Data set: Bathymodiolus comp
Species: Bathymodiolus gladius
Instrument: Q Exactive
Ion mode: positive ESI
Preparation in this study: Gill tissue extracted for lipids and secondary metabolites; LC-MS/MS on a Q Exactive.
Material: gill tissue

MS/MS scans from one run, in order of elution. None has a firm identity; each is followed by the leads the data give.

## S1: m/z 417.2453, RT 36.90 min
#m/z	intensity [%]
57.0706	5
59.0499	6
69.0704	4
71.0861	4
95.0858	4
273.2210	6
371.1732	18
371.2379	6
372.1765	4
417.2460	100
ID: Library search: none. Formula: undetermined. Small ions: 95.0858 C7H11+, 71.0861 C5H11+, 69.0704 C5H9+, 59.0499 C3H7O+.

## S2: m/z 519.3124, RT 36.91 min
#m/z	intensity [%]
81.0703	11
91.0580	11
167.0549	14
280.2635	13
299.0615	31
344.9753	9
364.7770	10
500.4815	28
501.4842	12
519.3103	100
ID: Reads as siloxane background ion. A better scan would help confirm this. (p = 0.93)

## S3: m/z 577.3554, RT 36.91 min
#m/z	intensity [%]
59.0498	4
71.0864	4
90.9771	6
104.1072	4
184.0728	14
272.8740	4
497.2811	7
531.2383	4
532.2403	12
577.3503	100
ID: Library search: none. Formula: undetermined. Small ions: 104.1072 C5H14NO+, 59.0498 C3H7O+. Often a marker: 104.1072 (choline); isomers are possible.
